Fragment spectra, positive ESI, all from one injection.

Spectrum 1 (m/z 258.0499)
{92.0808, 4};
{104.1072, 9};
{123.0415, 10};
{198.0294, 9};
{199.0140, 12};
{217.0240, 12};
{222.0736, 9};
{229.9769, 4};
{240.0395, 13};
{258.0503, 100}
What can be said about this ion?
Losses from the precursor: H2O to 240.0395, HCl to 222.0736, C2H4O2 to 198.0294. Candidate ion formulas, none certain: C12H8N3O4+ (50% of fragment height). Retention time: 9.4 min.

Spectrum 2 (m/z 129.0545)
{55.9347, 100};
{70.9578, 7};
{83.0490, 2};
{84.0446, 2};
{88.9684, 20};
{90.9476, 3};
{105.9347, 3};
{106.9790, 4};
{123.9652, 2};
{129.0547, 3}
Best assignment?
Best ion formula, uncertain: C6H9O3+. Some main peaks are unassigned, so the spectrum may be mixed. Retention time: 9.1 min.

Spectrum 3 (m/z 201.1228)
{60.0447, 23} [C2H6NO+];
{86.0964, 100} [C5H12N+];
{87.0554, 16} [C3H7N2O+];
{109.1230, 8};
{113.0197, 5};
{128.1070, 10} [C7H14NO+ (loss of C2H3NO2)];
{141.9586, 9};
{149.8131, 6};
{173.1285, 99} [C8H17N2O2+ (loss of CO)];
{183.7825, 7}
What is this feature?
C9H17N2O3+; most likely C9H16N2O3 as [M+H]+. No structure assigned. Likely class: Carboxylic acids and derivatives. Estimated probability 0.84. Retention time: 8.3 min.
Candidates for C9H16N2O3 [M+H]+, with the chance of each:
- Cyclo-(Ile-Ser), CCC(C)C1NC(=O)C(CO)NC1=O (15%)
- CC(C)CC1N=C(O)C(CO)N=C1O (15%)
- something else (70%)

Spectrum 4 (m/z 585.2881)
{74.0600, 34} [C3H8NO+];
{116.0706, 91} [C5H10NO2+];
{173.0919, 100} [C7H13N2O3+];
{184.0719, 15} [C7H10N3O3+];
{228.0982, 14} [C9H14N3O4+];
{260.1239, 40} [C10H18N3O5+];
{326.1705, 39} [C15H24N3O5+];
{377.1828, 36} [C18H25N4O5+];
{395.1917, 32};
{452.2132, 26} [C20H30N5O7+]
Identity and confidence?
C25H41N6O10+; most likely C25H40N6O10 as [M+H]+. No structure assigned. Estimated probability 0.77. Retention time: 9.2 min.

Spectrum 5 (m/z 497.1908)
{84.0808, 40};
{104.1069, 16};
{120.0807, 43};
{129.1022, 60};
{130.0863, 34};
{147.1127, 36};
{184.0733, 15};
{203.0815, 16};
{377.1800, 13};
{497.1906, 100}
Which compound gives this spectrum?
Candidate ion formulas, none certain: C26H29N2O8+ (89% of fragment height). If C26H29N2O8+: main product ions: 203.0815 C11H11N2O2+, 147.1127 C6H15N2O2+, 130.0863 C6H12NO2+, 129.1022 C6H13N2O+, 120.0807 C8H10N+, 104.1069 C5H14NO+, 84.0808 C5H10N+. Retention time: 9.0 min.

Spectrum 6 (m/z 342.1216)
{84.0808, 100} [C5H10N+];
{107.0492, 17} [C7H7O+];
{127.0865, 6} [C6H11N2O+];
{128.0707, 24} [C6H10NO2+];
{129.1022, 27} [C6H13N2O+];
{134.0600, 3};
{160.0390, 5} [C9H6NO2+];
{173.0920, 34} [C7H13N2O3+];
{200.1024, 10} [C8H14N3O3+];
{342.1211, 27} [C15H21ClN3O4+ precursor]
Best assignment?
C15H21ClN3O4+; most likely C15H20ClN3O4 as [M+H]+. No structure assigned. Estimated probability 0.77. Retention time: 9.7 min.
Candidates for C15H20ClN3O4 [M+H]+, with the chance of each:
- 2-acetamido-6-[(4-chlorophenyl)carbamoylamino]hexanoic acid, CC(=O)NC(CCCCNC(=O)Nc1ccc(Cl)cc1)C(=O)O (44%)
- something else (56%)

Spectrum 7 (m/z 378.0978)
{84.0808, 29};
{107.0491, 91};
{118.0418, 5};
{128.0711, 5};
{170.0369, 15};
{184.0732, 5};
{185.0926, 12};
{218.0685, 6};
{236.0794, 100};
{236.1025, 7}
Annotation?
Small ions: 128.0711 C6H10NO2+, 107.0491 C7H7O+, 84.0808 C5H10N+. Retention time: 9.6 min.

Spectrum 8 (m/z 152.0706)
{59.0729, 3};
{89.0041, 3};
{92.9411, 3};
{106.0652, 3} [C7H8N+ (loss of CH2O2)];
{107.0491, 3} [C7H7O+ (loss of CH3NO)];
{110.0601, 60} [C6H8NO+ (loss of C2H2O)];
{124.0753, 3} [C7H10NO+ (loss of CO)];
{129.0202, 4};
{134.0597, 5} [C8H8NO+ (loss of H2O)];
{152.0705, 100} [C8H10NO2+ precursor]
Annotation?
[M+H]+ of C8H9NO2, probably Acetaminophen, CC(=O)Nc1ccc(O)cc1. Estimated probability 0.81. Retention time: 9.5 min.
Candidates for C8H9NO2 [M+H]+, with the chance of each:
- Acetaminophen, CC(=O)Nc1ccc(O)cc1 (81%)
- something else (19%)

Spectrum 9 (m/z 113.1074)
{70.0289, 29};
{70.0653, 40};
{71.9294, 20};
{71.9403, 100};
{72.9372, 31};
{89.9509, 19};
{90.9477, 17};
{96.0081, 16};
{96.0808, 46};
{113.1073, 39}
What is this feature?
Best ion formula, uncertain: C6H13N2+. Retention time: 9.6 min.

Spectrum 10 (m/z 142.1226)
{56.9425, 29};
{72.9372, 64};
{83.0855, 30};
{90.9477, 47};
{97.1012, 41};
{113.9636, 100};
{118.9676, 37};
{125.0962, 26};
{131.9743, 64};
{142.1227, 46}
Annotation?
Best ion formula, uncertain: C8H16NO+. Some main peaks are unassigned, so the spectrum may be mixed. Retention time: 8.9 min.

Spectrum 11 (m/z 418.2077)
{84.0807, 23} [C5H10N+];
{101.1070, 2} [C5H13N2+];
{120.0808, 39} [C8H10N+];
{129.1022, 41} [C6H13N2O+];
{130.0863, 29} [C6H12NO2+];
{147.1129, 40} [C6H15N2O2+];
{244.1066, 2};
{351.2028, 4} [C17H27N4O4+ (loss of C3HNO)];
{413.4057, 2};
{418.2083, 100} [C20H28N5O5+ precursor]
Which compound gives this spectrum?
Best ion formula, uncertain: C20H28N5O5+. Estimated probability 0.74. Retention time: 8.5 min.

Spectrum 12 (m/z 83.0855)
{55.0546, 100} [C4H7+ (loss of C2H4)];
{56.0500, 4};
{58.9980, 4};
{71.0291, 38};
{72.0280, 14};
{77.0084, 4};
{78.0092, 5};
{80.0344, 15};
{81.0330, 8};
{83.0857, 9} [C6H11+ precursor]
Identity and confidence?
Best ion formula, uncertain: C6H11+. This spectrum alone may not be enough to confirm it. Estimated probability 0.84. Retention time: 8.5 min.
Candidates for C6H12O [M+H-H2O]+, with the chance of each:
- 3-Hexen-1-ol, CCC=CCCO (27%)
- 1-hexen-3-ol, C=CC(O)CCC (5%)
- Cyclohexanol, OC1CCCCC1 (5%)
- something else (63%)

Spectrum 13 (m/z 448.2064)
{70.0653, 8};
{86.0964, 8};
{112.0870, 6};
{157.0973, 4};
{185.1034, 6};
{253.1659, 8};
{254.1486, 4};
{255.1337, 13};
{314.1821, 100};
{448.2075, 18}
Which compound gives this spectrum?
Small ions: 112.0870 C5H10N3+, 86.0964 C5H12N+, 70.0653 C4H8N+. Retention time: 9.5 min.

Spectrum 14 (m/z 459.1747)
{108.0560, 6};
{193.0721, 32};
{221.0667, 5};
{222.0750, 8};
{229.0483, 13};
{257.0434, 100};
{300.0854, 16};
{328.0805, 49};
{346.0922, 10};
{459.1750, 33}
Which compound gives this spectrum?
Small ions: 108.0560 C5H6N3+. Candidate ion formulas, none certain: C22H24N6NaO4+ (91% of fragment height). Retention time: 9.3 min.

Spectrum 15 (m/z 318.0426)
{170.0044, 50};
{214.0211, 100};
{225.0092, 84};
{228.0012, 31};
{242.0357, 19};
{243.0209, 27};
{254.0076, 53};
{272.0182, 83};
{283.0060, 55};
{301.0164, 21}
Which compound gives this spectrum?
Losses from the precursor: NH3 to 301.0164, H2O + NH3 to 283.0060. Retention time: 9.2 min.

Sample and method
Sample origin: Homo sapiens
Preparation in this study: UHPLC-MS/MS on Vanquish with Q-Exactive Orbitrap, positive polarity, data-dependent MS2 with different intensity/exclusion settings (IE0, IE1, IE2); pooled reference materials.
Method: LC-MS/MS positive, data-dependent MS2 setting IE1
Material: plasma
Dataset: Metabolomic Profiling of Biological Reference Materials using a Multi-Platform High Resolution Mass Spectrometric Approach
